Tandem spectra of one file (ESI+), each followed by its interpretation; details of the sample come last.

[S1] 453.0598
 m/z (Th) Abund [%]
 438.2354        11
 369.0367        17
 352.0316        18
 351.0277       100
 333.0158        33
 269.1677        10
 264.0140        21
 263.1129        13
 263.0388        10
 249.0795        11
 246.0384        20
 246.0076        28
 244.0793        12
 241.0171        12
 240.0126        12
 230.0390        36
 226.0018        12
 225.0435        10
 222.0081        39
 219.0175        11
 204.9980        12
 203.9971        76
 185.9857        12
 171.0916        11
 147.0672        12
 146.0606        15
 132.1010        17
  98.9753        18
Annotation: Fragments with one fitting formula: 171.0916 C11H11N2+. Formula candidates: C18H17N2O10S+, score 0.29. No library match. It comes off at 44 s.

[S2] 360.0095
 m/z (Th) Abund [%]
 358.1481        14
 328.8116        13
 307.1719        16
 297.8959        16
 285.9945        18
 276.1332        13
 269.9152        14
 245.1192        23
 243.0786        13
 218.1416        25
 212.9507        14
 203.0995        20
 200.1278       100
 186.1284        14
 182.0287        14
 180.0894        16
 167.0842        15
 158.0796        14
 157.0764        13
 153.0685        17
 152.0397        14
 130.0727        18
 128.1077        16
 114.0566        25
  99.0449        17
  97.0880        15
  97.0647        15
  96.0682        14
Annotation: Ion formula probably C13H11N3NaO4S2+. Some main peaks are unassigned, so the spectrum may be mixed. It comes off at 62 s.

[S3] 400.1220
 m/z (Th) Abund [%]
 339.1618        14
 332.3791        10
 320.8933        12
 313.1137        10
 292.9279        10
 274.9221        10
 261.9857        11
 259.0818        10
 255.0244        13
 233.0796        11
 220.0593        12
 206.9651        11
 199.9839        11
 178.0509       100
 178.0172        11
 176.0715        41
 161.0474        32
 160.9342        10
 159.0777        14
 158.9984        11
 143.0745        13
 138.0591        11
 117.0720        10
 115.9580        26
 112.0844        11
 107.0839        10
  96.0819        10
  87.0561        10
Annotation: Neutral losses: C6H12O6 to 220.0593. Fragments with one fitting formula: 87.0561 C3H7N2O+. No formula scored well. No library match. It comes off at 79 s.

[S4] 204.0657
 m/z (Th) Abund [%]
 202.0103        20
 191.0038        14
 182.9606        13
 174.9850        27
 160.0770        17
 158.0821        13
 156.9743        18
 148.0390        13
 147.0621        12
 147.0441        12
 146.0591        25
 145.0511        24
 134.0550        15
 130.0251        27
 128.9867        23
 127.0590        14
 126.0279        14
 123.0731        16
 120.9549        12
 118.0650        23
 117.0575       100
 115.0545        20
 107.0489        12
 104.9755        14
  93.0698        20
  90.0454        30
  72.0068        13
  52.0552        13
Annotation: C11H10NO3+; most likely C11H9NO3 as [M+H]+. No structure assigned. It comes off at 145 s.

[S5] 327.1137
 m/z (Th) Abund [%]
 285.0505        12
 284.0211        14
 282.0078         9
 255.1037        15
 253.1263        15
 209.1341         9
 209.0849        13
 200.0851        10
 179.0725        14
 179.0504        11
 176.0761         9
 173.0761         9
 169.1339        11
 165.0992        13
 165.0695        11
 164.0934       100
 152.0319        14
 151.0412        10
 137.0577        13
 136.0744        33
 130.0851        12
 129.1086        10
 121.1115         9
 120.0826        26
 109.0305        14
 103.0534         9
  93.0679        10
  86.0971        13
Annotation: Fragments with one fitting formula: 86.0971 C5H12N+. No formula scored well. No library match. It comes off at 159 s.

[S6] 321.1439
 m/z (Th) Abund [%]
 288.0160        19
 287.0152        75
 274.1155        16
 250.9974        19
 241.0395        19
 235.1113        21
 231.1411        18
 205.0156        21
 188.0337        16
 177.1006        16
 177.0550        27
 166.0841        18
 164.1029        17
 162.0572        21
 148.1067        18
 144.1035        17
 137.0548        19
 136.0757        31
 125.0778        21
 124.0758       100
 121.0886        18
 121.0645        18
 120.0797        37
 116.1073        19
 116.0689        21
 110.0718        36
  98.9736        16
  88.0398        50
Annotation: Fragments with one fitting formula: 116.1073 C6H14NO+, 88.0398 C3H6NO2+. No formula scored well. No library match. It comes off at 172 s.

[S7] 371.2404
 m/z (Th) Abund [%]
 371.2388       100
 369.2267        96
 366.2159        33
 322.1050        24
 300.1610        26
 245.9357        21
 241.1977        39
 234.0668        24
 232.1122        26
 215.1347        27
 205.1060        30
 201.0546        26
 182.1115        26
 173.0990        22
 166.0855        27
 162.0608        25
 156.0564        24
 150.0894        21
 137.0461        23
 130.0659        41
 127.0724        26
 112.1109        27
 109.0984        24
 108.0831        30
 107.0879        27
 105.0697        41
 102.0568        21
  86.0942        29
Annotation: Fragments with one fitting formula: 130.0659 C9H8N+, 112.1109 C7H14N+, 105.0697 C8H9+. Possible markers: 130.0659 (indole methylene). No formula scored well. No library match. It comes off at 241 s.

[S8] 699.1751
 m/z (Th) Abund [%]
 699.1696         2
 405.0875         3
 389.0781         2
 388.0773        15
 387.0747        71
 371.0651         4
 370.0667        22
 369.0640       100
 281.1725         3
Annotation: Formula candidates: C24H36N4O18P+, score 0.11. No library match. It comes off at 250 s.

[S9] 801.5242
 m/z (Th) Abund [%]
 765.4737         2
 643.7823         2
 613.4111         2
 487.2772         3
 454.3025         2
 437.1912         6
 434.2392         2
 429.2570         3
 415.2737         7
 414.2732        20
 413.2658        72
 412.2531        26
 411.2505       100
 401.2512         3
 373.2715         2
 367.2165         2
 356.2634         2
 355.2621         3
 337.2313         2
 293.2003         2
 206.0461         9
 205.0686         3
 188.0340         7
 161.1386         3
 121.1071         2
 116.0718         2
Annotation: Ion formula probably C48H72NaO8+. What was isolated is the M+2 isotope of that ion. (p = 0.58). It comes off at 348 s.

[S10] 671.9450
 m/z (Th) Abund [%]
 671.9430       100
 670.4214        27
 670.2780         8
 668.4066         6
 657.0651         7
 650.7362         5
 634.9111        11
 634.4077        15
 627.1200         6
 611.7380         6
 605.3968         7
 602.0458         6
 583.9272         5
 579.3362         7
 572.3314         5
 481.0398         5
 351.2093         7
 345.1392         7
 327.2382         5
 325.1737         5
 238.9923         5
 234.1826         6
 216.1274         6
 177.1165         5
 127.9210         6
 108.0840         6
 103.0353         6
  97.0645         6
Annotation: No formula scored well. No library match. It comes off at 477 s.

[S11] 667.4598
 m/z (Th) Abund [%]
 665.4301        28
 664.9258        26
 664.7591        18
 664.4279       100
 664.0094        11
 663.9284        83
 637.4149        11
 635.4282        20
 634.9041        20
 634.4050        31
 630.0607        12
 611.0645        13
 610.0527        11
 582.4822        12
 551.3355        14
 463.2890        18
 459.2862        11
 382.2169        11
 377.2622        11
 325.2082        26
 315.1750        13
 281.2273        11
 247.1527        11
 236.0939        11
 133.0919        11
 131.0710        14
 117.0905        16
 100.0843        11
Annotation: Fragments with one fitting formula: 131.0710 C6H11O3+. No formula scored well. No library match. It comes off at 492 s.

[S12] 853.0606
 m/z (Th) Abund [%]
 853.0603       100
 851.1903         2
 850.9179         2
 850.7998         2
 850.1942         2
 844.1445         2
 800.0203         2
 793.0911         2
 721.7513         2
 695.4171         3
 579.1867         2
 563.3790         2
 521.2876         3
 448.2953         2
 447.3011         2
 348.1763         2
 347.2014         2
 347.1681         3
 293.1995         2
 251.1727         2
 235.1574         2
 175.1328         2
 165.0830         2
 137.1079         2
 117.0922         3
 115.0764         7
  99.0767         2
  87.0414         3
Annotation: Fragments with one fitting formula: 137.1079 C8H13N2+. No formula scored well. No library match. It comes off at 539 s.

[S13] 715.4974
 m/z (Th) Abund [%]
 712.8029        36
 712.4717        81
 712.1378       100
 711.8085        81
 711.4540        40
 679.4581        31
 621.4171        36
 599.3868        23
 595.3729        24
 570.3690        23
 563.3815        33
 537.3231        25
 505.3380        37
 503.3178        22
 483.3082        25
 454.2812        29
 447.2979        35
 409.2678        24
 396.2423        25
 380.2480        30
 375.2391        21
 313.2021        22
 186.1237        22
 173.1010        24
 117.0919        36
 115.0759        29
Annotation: Fragments with one fitting formula: 117.0919 C6H13O2+, 115.0759 C6H11O2+. No formula scored well. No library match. It comes off at 603 s.

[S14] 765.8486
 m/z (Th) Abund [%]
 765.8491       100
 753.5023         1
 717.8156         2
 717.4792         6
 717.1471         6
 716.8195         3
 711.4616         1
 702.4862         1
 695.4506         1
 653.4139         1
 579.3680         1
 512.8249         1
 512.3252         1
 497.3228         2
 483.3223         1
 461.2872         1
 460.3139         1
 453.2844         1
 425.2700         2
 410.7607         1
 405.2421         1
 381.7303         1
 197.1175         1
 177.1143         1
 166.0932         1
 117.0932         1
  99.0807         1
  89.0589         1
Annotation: Fragments with one fitting formula: 99.0807 C6H11O+, 89.0589 C4H9O2+. Possible markers: 89.0589 (polyethylene glycol unit). No formula scored well. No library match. It comes off at 605 s.

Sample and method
Sample origin: Mus musculus
Mass spectrometer: maXis
Study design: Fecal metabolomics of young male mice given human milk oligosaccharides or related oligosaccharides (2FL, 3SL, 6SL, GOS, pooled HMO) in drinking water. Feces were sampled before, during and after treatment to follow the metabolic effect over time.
Material: feces
Method: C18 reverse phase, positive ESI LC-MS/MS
Treatment: GOS in drinking water
Treatment stage: Treatment
Time: day of treatment: d4
Keywords: Metabolomics
Accession: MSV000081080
